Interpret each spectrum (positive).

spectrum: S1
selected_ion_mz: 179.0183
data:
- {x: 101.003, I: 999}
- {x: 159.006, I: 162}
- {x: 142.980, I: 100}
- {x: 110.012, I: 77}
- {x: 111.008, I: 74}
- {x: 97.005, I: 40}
Best ion formula, uncertain: C4H12NaO2S2+. A better scan would help confirm this. (p = 0.59). Retention time: 0.6 min.
Assigned peaks: 101.003 C2H6NaOS+ (C2H6OS lost)

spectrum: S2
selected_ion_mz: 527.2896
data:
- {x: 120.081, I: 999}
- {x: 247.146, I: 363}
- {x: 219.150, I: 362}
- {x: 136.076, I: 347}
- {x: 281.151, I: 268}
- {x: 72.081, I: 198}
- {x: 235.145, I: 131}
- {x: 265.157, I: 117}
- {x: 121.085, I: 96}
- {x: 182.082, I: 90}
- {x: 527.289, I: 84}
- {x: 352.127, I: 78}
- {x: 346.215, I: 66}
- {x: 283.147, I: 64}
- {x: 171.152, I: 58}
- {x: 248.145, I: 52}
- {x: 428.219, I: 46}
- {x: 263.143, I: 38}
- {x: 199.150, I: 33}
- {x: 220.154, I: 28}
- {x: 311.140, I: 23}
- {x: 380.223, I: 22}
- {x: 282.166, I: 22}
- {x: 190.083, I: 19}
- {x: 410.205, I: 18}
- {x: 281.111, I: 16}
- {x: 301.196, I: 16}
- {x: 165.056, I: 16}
[M+H]+ of C28H38N4O6; a weak lead is Val-Phe-Val-Tyr, CC(C)C(N)C(=O)NC(Cc1ccccc1)C(=O)NC(C(=O)NC(Cc1ccc(O)cc1)C(=O)O)C(C)C or something close to it. (p = 0.52). Retention time: 2.5 min.
Assigned peaks: 527.289 C28H39N4O6+ (precursor); 428.219 C23H30N3O5+ (C5H9NO lost); 352.127 C19H18N3O4+ (C9H21NO2 lost); 248.145 C18H18N+; 235.145 C13H19N2O2+; 219.150 C13H19N2O+; 182.082 C9H12NO3+; 136.076 C8H10NO+; 120.081 C8H10N+; 72.081 C4H10N+
Chance of each structure for C28H38N4O6 [M+H]+: Bilaid B, CC(C)C(NC(=O)C(N)Cc1ccccc1)C(=O)NC(C(=O)NC(Cc1ccc(O)cc1)C(=O)O)C(C)C, p=0.30; Val-Phe-Val-Tyr, CC(C)C(N)C(=O)NC(Cc1ccccc1)C(=O)NC(C(=O)NC(Cc1ccc(O)cc1)C(=O)O)C(C)C, p=0.10; other, p=0.60

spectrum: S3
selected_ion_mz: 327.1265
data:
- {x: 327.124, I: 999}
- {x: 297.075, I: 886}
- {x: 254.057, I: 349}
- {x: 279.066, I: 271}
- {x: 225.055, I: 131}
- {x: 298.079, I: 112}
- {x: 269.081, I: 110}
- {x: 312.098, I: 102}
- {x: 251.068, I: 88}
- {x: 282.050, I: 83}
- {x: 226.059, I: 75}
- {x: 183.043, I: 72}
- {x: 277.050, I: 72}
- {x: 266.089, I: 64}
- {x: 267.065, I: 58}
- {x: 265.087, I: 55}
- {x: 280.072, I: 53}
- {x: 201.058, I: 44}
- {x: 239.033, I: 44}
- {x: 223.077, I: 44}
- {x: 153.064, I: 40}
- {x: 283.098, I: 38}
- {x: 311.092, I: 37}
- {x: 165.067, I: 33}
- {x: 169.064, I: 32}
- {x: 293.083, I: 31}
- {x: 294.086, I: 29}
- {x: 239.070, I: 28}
Best ion formula, uncertain: C19H19O5+. A better scan would help confirm this. (p = 0.52). Retention time: 3.2 min.
Assigned peaks: 327.124 C19H19O5+ (precursor); 311.092 C18H15O5+ (CH4 lost); 297.075 C17H13O5+ (C2H6 lost); 283.098 C17H15O4+ (C2H4O lost); 279.066 C17H11O4+ (C2H8O lost); 269.081 C16H13O4+ (C3H6O lost); 267.065 C16H11O4+ (C3H8O lost); 265.087 C17H13O3+ (C2H6O2 lost); 251.068 C16H11O3+ (C3H8O2 lost); 225.055 C14H9O3+ (C5H10O2 lost); 223.077 C15H11O2+ (C4H8O3 lost); 183.043 C12H7O2+ (C7H12O3 lost)
Chance of each structure for C19H18O5 [M+H]+: Unguinol, CC=C(C)c1cc(O)c(C)c2c1Oc1cc(O)cc(C)c1C(=O)O2, p=0.34; other, p=0.66

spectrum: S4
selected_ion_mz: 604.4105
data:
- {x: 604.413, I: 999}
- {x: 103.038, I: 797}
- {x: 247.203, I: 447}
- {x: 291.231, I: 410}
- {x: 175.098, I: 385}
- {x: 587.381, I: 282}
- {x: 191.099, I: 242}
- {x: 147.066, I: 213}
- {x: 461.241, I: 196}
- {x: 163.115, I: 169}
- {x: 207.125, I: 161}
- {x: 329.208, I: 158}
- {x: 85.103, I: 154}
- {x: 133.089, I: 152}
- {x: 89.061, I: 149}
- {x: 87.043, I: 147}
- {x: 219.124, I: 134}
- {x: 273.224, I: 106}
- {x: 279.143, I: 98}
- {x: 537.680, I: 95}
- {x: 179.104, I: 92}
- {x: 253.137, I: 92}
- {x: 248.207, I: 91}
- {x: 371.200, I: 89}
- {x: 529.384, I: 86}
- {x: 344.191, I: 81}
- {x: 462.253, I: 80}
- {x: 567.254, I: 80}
Best ion formula, uncertain: C31H58NO10+. A better scan would help confirm this. (p = 0.78). Retention time: 4.1 min.
Assigned peaks: 604.413 C31H58NO10+ (precursor); 587.381 C31H55O10+ (NH3 lost); 461.241 C22H37O10+ (C9H21N lost); 344.191 C13H30NO9+; 329.208 C21H29O3+; 291.231 C19H31O2+; 279.143 C12H23O7+; 273.224 C19H29O+; 247.203 C17H27O+; 219.124 C10H19O5+; 207.125 C9H19O5+; 175.098 C8H15O4+; 147.066 C6H11O4+; 103.038 C4H7O3+; 89.061 C4H9O2+; 87.043 C4H7O2+; 85.103 C6H13+
Chance of each structure for C31H54O10 [M+NH4]+: CCCCCCCCCc1ccc(OCCOCCOCCOCCOCCOCCOCCOCC(=O)O)cc1, p=0.10; other, p=0.90

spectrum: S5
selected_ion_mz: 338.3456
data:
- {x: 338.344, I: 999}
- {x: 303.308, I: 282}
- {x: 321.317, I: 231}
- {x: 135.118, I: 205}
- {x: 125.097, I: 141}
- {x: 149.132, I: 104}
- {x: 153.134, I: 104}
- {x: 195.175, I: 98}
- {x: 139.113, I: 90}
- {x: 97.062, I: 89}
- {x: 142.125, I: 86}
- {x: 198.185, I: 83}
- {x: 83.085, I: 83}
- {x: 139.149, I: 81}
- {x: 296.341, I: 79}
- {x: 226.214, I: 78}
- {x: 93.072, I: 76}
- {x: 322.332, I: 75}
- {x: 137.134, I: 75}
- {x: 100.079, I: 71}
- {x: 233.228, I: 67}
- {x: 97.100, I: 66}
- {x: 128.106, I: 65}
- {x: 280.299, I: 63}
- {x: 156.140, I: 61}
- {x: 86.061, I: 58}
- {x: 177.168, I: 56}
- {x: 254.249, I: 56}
Tentatively the lipid FA 22:1 amide (C22H43NO, [M+H]+). A better scan would help confirm this. (p = 0.59). Retention time: 5.2 min.
Assigned peaks: 338.344 C22H44NO+ (precursor); 321.317 C22H41O+ (NH3 lost); 303.308 C22H39+ (H2O + NH3 lost); 280.299 C19H38N+ (C3H6O lost); 254.249 C16H32NO+ (C6H12 lost); 198.185 C12H24NO+ (C10H20 lost); 195.175 C13H23O+ (C9H21N lost); 156.140 C9H18NO+ (C13H26 lost); 149.132 C11H17+ (C11H27NO lost); 139.149 C10H19+ (C12H25NO lost); 139.113 C9H15O+ (C13H29N lost); 137.134 C10H17+; 135.118 C10H15+; 128.106 C7H14NO+; 125.097 C8H13O+; 97.100 C7H13+; 93.072 C7H9+; 86.061 C4H8NO+; 83.085 C6H11+

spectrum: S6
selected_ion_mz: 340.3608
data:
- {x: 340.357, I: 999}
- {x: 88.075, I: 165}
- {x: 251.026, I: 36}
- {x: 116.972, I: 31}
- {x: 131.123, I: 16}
C22H46NO+; most likely C22H45NO as [M+H]+. No structure assigned. A better scan would help confirm this. (p = 0.85). Retention time: 5.4 min.
Assigned peaks: 340.357 C22H46NO+ (precursor); 88.075 C4H10NO+
Chance of each structure for C22H45NO [M+H]+: N-octadecylbutanamide, CCCCCCCCCCCCCCCCCCNC(=O)CCC, p=0.38; 2-methyl-N-octadecylpropanamide, CCCCCCCCCCCCCCCCCCNC(=O)C(C)C, p=0.04; other, p=0.58

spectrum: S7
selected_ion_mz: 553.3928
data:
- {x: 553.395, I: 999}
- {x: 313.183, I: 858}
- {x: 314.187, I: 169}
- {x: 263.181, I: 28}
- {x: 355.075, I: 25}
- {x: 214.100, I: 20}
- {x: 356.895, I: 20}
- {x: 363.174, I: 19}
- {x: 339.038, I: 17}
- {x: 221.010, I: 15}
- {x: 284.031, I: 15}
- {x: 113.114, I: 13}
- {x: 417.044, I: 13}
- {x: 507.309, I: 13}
[M+Na]+ of C30H58O5S; probably CCCCCCCCCCCCOC(=O)CCSCCC(=O)OCCCCCCC(O)CCCCC or a near isomer. Likely class: Carboxylic acids and derivatives. Another ion of the same compound would help confirm this. (p = 0.79). Retention time: 5.8 min.

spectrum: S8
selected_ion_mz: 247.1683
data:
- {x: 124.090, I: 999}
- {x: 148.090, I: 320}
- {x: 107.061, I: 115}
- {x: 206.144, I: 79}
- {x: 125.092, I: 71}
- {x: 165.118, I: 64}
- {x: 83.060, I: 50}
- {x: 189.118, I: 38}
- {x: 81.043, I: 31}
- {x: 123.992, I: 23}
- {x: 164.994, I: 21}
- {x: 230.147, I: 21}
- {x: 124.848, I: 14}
Best ion formula, uncertain: C12H19N6+. A better scan would help confirm this. Much of the strong signal is not assigned to this ion. Retention time: 7.8 min.

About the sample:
MS platform: Maxis II HD Bruker q-TOF
Preparation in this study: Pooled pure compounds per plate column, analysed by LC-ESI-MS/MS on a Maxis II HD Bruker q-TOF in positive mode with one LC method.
Study design: A spectral library of natural product standards from the NIH NGC collection, analysed by untargeted LC-MS/MS in positive ionization mode. Each run is a pooled well of pure compounds from a 96-well plate, so there are no experimental groups to compare.
Sample metadata: material: 7-hydroxy-2-phenylchromen-4-one; run type: standard
Study: NIH NGC Natural Products 2406 Standards analyzed by untargeted LC-MS/MS in positive ionization mode - part 1
Repository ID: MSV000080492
